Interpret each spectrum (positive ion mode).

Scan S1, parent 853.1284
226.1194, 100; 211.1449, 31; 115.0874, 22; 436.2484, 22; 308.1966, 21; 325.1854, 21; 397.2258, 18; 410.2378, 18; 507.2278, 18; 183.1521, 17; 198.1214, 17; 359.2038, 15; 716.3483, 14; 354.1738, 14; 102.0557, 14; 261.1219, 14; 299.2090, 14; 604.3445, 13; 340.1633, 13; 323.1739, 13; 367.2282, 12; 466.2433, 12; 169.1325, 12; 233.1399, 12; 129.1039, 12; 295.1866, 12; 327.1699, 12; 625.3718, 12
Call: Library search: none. Formula: undetermined. Fragments with one fitting formula: 115.0874 C5H11N2O+, 102.0557 C4H8NO2+. Observed at 5.0 min.

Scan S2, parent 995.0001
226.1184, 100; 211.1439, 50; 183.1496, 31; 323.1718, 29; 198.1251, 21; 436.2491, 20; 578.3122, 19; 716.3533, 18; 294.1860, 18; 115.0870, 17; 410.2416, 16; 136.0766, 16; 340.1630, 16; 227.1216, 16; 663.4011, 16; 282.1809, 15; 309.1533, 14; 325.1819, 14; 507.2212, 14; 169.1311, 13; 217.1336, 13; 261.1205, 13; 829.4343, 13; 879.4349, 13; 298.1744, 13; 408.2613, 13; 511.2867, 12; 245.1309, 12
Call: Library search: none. Formula: undetermined. Fragments with one fitting formula: 136.0766 C8H10NO+, 115.0870 C5H11N2O+. Often a marker: 136.0766 (tyrosine immonium); isomers are possible. Observed at 5.0 min.

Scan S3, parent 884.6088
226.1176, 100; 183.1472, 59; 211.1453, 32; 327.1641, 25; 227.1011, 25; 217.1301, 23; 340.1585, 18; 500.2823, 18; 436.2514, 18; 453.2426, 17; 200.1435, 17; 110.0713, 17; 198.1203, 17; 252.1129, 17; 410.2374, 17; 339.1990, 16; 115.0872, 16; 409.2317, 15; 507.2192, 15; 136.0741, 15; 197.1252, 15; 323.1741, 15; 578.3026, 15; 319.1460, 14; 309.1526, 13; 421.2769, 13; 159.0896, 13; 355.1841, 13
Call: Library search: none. Formula: undetermined. Fragments with one fitting formula: 115.0872 C5H11N2O+, 110.0713 C5H8N3+. Often a marker: 110.0713 (histidine immonium); isomers are possible. Observed at 5.1 min.

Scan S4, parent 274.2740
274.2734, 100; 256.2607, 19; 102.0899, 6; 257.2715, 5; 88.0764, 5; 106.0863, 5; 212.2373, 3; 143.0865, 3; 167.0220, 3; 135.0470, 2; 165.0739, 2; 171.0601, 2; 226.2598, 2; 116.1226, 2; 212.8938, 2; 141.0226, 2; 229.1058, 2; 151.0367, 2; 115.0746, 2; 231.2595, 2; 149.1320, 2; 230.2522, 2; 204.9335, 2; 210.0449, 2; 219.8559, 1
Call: C16H36NO2+; most likely C16H35NO2 as [M+H]+. No structure assigned. Observed at 5.3 min.

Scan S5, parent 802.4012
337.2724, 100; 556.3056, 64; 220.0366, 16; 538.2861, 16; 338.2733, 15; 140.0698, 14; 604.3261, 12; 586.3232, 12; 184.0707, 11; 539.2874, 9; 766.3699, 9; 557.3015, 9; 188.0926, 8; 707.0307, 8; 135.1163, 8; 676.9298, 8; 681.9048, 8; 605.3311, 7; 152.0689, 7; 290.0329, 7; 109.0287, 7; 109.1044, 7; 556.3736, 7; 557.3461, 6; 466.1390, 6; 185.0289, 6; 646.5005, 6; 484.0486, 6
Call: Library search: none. Formula: undetermined. Fragments with one fitting formula: 135.1163 C10H15+, 109.0287 C6H5O2+. Observed at 6.0 min.

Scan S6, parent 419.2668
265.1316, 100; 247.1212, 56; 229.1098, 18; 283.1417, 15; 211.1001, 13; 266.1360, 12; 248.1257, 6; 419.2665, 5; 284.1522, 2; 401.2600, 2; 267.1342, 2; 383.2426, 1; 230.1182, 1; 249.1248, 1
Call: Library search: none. Tentative formulas, best first: C20H40N2O5P+ (score 0.15, explains 74%). Observed at 6.1 min.

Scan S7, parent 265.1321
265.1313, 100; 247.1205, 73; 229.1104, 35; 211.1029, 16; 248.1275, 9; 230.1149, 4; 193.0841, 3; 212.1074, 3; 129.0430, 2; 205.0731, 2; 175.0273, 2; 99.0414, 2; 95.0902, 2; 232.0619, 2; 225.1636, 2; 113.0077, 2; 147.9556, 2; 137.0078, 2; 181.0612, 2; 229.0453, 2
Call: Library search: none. Tentative formulas, best first: C10H22N2O4P+ (score 0.41, explains 50%). Neutral losses: 2 H2O to 229.1104. Observed at 6.1 min.

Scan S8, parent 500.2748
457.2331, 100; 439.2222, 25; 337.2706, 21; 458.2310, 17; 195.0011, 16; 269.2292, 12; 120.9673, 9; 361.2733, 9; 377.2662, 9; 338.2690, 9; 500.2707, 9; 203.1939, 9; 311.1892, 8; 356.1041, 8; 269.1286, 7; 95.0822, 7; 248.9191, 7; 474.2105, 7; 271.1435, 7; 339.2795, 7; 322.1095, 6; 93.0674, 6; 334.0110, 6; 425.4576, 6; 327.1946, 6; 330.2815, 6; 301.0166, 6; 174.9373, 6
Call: Likely the lipid LPE 18:2 (C23H44NO7P, [M+Na]+). Estimated probability 0.76. Observed at 6.3 min.
Peak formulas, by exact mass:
- m/z 500.2707 precursor
- m/z 458.2310 C20H38NNaO7P+ loss of C3H6
- m/z 457.2331 C21H39NaO7P+ loss of C2H5N
- m/z 439.2222 C21H37NaO6P+ loss of C2H7NO
- m/z 377.2662 C21H38NaO4+
- m/z 361.2733 C21H38NaO3+
- m/z 338.2690 C20H36NO3+
- m/z 337.2706 C19H38NaO3+
- m/z 271.1435 C12H25NaO3P+
- m/z 269.1286 C12H23NaO3P+

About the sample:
Sample origin: Homo sapiens
Acquired on: maXis
Run details: extract: methanol-water (4:1); clinical group: healthy; material: breast milk; method: positive ESI, C18 RP-UPLC, maXis Impact, 10 uL injection
Tags: breast milk, GNPS, SEED CMI
